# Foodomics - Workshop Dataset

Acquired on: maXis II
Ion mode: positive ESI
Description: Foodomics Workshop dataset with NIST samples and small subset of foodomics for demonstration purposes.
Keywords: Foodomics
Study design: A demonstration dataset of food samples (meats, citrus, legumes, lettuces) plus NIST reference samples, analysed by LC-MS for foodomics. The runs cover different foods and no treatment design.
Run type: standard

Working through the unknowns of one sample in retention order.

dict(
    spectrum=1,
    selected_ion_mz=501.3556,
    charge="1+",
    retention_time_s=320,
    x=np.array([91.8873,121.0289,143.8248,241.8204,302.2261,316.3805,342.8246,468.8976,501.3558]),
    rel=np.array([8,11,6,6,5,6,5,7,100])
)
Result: Tentative composition C29H50NaO5+. This ion alone may not settle the call.

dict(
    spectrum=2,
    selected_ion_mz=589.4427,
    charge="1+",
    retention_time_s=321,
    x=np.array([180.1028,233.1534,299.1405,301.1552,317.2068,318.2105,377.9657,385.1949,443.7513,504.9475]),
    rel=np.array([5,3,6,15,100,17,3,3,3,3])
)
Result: Candidate ion formulas, none certain: C31H61N2O8+, score 0.25. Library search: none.

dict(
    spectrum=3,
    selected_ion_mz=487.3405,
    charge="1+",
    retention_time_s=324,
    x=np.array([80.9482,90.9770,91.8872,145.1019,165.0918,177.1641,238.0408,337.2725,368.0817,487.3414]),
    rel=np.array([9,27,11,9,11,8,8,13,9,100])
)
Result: Small ions: 165.0918 C10H13O2+, 145.1019 C11H13+. Formula: undetermined. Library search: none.

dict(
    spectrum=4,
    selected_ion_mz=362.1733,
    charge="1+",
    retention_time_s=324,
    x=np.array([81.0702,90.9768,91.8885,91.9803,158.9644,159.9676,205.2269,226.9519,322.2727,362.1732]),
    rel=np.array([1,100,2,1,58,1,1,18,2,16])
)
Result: Composition C21H25NNaO3+; not identified further. This ion alone may not settle the call. Some main peaks are unassigned, so the spectrum may be mixed.

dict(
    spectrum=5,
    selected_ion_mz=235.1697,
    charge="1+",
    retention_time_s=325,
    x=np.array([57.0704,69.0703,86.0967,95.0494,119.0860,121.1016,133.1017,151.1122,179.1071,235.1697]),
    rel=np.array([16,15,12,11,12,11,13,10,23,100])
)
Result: Precursor loses C4H8 to 179.1071. Small ions: 151.1122 C10H15O+, 133.1017 C10H13+, 121.1016 C9H13+, 119.0860 C9H11+, 95.0494 C6H7O+, 86.0967 C5H12N+, 69.0703 C5H9+, 57.0704 C4H9+. Often a marker: 86.0967 (leucine or isoleucine immonium); isomers are possible. Formula: undetermined. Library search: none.

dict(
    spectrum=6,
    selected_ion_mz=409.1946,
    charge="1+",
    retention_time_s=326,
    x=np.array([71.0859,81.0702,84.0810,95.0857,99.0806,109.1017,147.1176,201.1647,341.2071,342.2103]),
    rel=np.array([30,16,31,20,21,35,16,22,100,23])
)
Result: Small ions: 147.1176 C11H15+, 109.1017 C8H13+, 99.0806 C6H11O+, 95.0857 C7H11+, 84.0810 C5H10N+, 81.0702 C6H9+, 71.0859 C5H11+. Often a marker: 84.0810 (lysine or pipecolate immonium); isomers are possible. Formula: undetermined. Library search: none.

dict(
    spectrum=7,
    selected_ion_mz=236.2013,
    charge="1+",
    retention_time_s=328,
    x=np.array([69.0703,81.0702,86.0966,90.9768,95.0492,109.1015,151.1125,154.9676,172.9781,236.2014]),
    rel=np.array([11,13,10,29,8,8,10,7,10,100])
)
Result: Composition C15H26NO+; not identified further. (p = 0.97).
Peak assignments: 69.0703 C5H9+; 81.0702 C6H9+; 86.0966 C5H12N+; 95.0492 C6H7O+; 109.1015 C8H13+; 151.1125 C10H15O+; 236.2014 precursor

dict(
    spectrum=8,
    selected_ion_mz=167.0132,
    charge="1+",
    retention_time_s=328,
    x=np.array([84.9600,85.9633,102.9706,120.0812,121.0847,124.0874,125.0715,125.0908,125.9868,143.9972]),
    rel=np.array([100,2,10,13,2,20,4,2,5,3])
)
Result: Likely calcium adduct ion: CaC5H7N2O2+. (p = 0.89)

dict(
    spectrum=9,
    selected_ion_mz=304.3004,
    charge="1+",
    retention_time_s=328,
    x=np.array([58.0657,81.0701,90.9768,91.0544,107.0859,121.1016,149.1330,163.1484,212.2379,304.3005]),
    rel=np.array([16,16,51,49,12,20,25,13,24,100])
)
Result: [M]+ of C21H38N; probably Benzododecinium, CCCCCCCCCCCC[N+](C)(C)Cc1ccccc1 or a near isomer. Likely class: Benzene and substituted derivatives. (p = 0.83).
Peak assignments: 58.0657 C3H8N+; 81.0701 C6H9+; 91.0544 C7H7+; 107.0859 C8H11+; 121.1016 C9H13+; 149.1330 C11H17+; 163.1484 C12H19+; 212.2379 C14H30N+; 304.3005 precursor
Ranked candidates for C21H38N [M]+: 83% Benzododecinium, CCCCCCCCCCCC[N+](C)(C)Cc1ccccc1; 17% not listed

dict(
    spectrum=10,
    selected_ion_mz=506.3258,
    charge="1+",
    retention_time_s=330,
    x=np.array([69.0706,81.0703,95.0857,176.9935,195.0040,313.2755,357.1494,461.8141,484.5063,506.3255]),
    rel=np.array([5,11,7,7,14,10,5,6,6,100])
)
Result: Composition C30H45NNaO4+; not identified further. This ion alone may not settle the call.

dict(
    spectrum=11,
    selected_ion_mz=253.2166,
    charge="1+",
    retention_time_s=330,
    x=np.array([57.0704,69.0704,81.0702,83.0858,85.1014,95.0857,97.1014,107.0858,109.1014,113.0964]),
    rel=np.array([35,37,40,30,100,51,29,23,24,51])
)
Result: Tentatively 10-keto palmitic acid, CCCCCCC(=O)CCCCCCCCC(=O)O (C16H30O3, [M+H-H2O]+). Likely class: Fatty Acyls. (p = 0.58).
Peak assignments: 57.0704 C4H9+; 69.0704 C5H9+; 81.0702 C6H9+; 83.0858 C6H11+; 85.1014 C6H13+; 95.0857 C7H11+; 97.1014 C7H13+; 107.0858 C8H11+; 109.1014 C8H13+; 113.0964 C7H13O+
Ranked candidates for C16H30O3 [M+H-H2O]+: 58% 10-keto palmitic acid, CCCCCCC(=O)CCCCCCCCC(=O)O; 42% not listed

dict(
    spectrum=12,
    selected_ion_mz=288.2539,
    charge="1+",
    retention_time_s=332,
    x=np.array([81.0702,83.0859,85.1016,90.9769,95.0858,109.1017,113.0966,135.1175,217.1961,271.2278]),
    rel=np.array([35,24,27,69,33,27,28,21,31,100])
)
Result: C16H34NO3+; most likely C16H30O3 as [M+NH4]+. No structure assigned. Likely class: Fatty Acyls. (p = 0.84).
Peak assignments: 81.0702 C6H9+; 83.0859 C6H11+; 85.1016 C6H13+; 95.0858 C7H11+; 109.1017 C8H13+; 113.0966 C7H13O+; 135.1175 C10H15+; 217.1961 C16H25+; 271.2278 C16H31O3+

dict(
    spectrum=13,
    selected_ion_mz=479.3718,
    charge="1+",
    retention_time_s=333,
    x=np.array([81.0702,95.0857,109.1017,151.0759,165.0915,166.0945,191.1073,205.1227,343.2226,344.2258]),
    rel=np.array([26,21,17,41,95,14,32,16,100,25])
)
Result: C29H51O5+; most likely C29H50O5 as [M+H]+. No structure assigned. Likely class: Prenol lipids. (p = 0.91).
Peak assignments: 81.0702 C6H9+; 95.0857 C7H11+; 109.1017 C8H13+; 151.0759 C9H11O2+; 165.0915 C10H13O2+; 191.1073 C12H15O2+; 205.1227 C13H17O2+
Ranked candidates for C29H50O5 [M+H]+: 28% Cc1c(C)c2c(c(C)c1O)CCC(C)(CCCC(C)CCCC(C)(O)CCC(O)C(C)(C)O)O2; 8% Cc1c(C)c2c(c(C)c1O)CCC(C)(CCCC(CO)CCCC(CO)CCCC(C)CO)O2; 7% CCC(O)C(O)CCC(C)(O)CCCC(C)CCCC1(C)CCc2c(C)c(O)c(C)c(C)c2O1; 57% not listed

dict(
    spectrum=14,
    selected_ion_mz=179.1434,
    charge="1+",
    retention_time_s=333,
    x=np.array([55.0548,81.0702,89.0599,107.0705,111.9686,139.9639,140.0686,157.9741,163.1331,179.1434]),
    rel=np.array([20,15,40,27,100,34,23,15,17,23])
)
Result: Composition C12H19O+; not identified further. Some main peaks are unassigned, so the spectrum may be mixed.

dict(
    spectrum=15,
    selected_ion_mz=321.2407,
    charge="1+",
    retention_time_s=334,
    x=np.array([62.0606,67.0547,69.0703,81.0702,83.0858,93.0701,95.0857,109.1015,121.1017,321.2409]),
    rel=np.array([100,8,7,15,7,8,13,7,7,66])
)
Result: Composition C18H34NaO3+; not identified further.

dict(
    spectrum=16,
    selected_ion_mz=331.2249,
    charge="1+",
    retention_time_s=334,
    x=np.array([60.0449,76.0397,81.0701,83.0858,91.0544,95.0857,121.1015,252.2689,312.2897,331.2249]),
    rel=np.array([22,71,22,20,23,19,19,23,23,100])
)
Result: Composition C19H32NaO3+; not identified further. This ion alone may not settle the call. (p = 0.96).
Peak assignments: 81.0701 C6H9+; 83.0858 C6H11+; 91.0544 C7H7+; 95.0857 C7H11+; 121.1015 C9H13+; 331.2249 precursor

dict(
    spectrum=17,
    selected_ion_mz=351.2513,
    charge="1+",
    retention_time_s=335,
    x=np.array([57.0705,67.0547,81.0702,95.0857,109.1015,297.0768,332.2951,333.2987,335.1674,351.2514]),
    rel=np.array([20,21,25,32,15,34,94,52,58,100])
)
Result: Tentative composition C19H36NaO4+.

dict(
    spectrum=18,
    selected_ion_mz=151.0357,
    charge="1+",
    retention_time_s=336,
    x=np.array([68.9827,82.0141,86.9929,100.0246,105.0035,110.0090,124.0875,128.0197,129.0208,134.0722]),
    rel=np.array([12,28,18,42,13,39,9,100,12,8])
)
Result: Likely magnesium adduct ion: MgC5H7N2O2+. (p = 0.79)

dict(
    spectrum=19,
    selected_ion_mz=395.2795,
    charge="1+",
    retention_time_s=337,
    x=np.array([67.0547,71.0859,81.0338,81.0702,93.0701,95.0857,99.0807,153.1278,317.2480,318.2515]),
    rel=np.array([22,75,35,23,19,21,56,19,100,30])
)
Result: C23H39O5+; most likely C23H38O5 as [M+H]+. No structure assigned. This ion alone may not settle the call. (p = 0.89).
Peak assignments: 67.0547 C5H7+; 71.0859 C5H11+; 81.0338 C5H5O+; 81.0702 C6H9+; 93.0701 C7H9+; 95.0857 C7H11+; 99.0807 C6H11O+; 153.1278 C10H17O+; 317.2480 C21H33O2+

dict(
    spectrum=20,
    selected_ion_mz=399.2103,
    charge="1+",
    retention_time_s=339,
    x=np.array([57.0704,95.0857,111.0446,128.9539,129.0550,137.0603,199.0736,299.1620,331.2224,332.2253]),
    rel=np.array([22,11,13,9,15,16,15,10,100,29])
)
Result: Small ions: 137.0603 C8H9O2+, 129.0550 C6H9O3+, 111.0446 C6H7O2+, 95.0857 C7H11+, 57.0704 C4H9+. Formula: undetermined. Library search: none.

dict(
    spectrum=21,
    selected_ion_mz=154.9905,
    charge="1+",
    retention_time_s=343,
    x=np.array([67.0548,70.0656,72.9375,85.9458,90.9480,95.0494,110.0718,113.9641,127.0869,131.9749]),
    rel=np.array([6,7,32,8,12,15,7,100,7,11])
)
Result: Likely iron adduct ion: FeC4H7N2O+. (p = 0.96)

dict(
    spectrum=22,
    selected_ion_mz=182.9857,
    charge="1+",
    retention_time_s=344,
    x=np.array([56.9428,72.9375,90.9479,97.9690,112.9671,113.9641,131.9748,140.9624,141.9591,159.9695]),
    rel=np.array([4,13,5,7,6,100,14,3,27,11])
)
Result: Reads as inorganic or metal-containing ion. (p = 0.80)

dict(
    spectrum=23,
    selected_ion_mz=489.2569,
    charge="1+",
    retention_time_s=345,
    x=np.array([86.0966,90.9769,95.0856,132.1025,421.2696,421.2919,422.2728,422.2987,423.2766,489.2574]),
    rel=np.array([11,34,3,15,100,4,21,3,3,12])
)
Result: Small ions: 132.1025 C6H14NO2+, 86.0966 C5H12N+. Formula: undetermined. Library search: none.

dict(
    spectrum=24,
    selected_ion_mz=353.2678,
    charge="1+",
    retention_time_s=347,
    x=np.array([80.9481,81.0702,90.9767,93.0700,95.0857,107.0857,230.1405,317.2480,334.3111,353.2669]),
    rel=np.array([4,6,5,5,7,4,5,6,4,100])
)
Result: Precursor loses 2 H2O to 317.2480. Small ions: 107.0857 C8H11+, 95.0857 C7H11+, 93.0700 C7H9+, 81.0702 C6H9+. Formula: undetermined. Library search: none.

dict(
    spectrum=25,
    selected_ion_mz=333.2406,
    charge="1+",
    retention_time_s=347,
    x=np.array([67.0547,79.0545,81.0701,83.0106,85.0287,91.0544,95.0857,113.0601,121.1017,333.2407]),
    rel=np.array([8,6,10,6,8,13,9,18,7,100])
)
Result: C19H34NaO3+; most likely C19H34O3 as [M+Na]+. No structure assigned. (p = 0.75).
Peak assignments: 67.0547 C5H7+; 79.0545 C6H7+; 81.0701 C6H9+; 83.0106 C2H4NaO2+; 85.0287 C4H5O2+; 91.0544 C7H7+; 95.0857 C7H11+; 113.0601 C6H9O2+; 121.1017 C9H13+; 333.2407 precursor

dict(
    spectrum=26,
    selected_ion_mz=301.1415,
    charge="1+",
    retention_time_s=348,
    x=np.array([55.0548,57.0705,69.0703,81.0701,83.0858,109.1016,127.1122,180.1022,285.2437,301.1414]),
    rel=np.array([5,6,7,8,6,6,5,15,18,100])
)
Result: Tentative composition C16H22NaO4+. (p = 0.57).
Peak assignments: 55.0548 C4H7+; 57.0705 C4H9+; 69.0703 C5H9+; 81.0701 C6H9+; 83.0858 C6H11+; 109.1016 C8H13+; 127.1122 C8H15O+; 301.1414 precursor

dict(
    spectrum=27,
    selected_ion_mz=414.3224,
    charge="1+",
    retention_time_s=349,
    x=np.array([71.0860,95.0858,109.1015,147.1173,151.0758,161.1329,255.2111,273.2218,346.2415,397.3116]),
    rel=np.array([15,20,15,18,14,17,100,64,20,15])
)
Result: Tentative composition C23H44NO5+. Some main peaks are unassigned, so the spectrum may be mixed.

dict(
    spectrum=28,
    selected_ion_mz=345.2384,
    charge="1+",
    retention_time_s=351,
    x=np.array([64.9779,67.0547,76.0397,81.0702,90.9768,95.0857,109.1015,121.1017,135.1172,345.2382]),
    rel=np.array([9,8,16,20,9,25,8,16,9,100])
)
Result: Small ions: 135.1172 C10H15+, 121.1017 C9H13+, 109.1015 C8H13+, 95.0857 C7H11+, 81.0702 C6H9+, 76.0397 C2H6NO2+, 67.0547 C5H7+. Candidate ion formulas, none certain: C17H33N2O5+, score 0.22. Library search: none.

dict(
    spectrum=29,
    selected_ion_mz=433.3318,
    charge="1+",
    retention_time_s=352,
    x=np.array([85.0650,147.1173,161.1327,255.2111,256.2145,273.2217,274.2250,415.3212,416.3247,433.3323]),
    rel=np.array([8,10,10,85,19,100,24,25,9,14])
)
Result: [M+H]+ of C27H44O4; a weak lead is Barbourgenin, CC1C2C(CC3C4CCC5CC(O)CCC5(C)C4CCC32C)OC12CCC(CO)CO2 or something close to it. (p = 0.50).
Peak assignments: 85.0650 C5H9O+; 147.1173 C11H15+; 161.1327 C12H17+; 255.2111 C19H27+; 273.2217 C19H29O+; 415.3212 C27H43O3+; 433.3323 precursor

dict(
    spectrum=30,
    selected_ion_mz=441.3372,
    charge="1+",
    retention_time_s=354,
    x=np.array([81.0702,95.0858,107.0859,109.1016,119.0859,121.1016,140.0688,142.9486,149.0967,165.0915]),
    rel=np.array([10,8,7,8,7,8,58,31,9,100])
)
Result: Tentative composition C29H45O3+. (p = 0.76).
Peak assignments: 81.0702 C6H9+; 95.0858 C7H11+; 107.0859 C8H11+; 109.1016 C8H13+; 119.0859 C9H11+; 121.1016 C9H13+; 149.0967 C10H13O+; 165.0915 C10H13O2+
Ranked candidates for C29H44O3 [M+H]+: 12% 13'-hydroxy-alpha-tocotrienol, CC(=CCCC(C)=CCCC(C)=CCCC1(C)CCc2c(C)c(O)c(C)c(C)c2O1)CO; 5% CC(C)=CCC(=O)C(C)CCCC(C)=CCCC1(C)CCc2c(C)c(O)c(C)c(C)c2O1 (in silico); 4% CC(=CCCC(C)=CCCC(C)CCc1c(C)c(O)c(C)c(C)c1O)CCC=C1COC1; 79% not listed

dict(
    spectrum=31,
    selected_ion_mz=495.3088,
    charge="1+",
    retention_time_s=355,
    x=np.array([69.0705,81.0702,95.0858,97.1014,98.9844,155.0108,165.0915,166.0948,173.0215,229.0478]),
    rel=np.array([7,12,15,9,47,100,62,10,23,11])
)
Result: C24H48O8P+; most likely C24H47O8P as [M+H]+. No structure assigned. Likely class: Glycerophospholipids. (p = 0.96).
Peak assignments: 69.0705 C5H9+; 81.0702 C6H9+; 95.0858 C7H11+; 97.1014 C7H13+; 98.9844 H4O4P+; 155.0108 C3H8O5P+; 165.0915 C10H13O2+; 173.0215 C3H10O6P+; 229.0478 C6H14O7P+

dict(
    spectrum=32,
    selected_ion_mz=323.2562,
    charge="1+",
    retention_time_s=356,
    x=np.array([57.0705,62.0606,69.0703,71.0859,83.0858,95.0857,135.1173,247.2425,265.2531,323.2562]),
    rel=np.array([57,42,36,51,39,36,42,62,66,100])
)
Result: Tentative composition C18H36NaO3+. (p = 0.85).
Peak assignments: 57.0705 C4H9+; 69.0703 C5H9+; 71.0859 C5H11+; 83.0858 C6H11+; 95.0857 C7H11+; 135.1173 C10H15+; 247.2425 C18H31+; 265.2531 C18H33O+; 323.2562 precursor

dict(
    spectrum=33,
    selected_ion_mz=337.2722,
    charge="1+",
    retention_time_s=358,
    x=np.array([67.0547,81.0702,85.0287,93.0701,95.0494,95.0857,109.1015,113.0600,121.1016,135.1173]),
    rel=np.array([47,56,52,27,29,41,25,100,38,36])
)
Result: Tentative composition C19H38NaO3+. This scan alone may not settle the call. (p = 0.71).
Peak assignments: 67.0547 C5H7+; 81.0702 C6H9+; 85.0287 C4H5O2+; 93.0701 C7H9+; 95.0494 C6H7O+; 95.0857 C7H11+; 109.1015 C8H13+; 113.0600 C6H9O2+; 121.1016 C9H13+; 135.1173 C10H15+

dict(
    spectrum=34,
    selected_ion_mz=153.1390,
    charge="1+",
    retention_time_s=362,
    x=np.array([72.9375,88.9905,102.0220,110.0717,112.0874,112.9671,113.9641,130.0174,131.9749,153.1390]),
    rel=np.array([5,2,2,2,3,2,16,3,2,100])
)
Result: Tentative composition C9H17N2+. This spectrum alone may not be enough to confirm it.
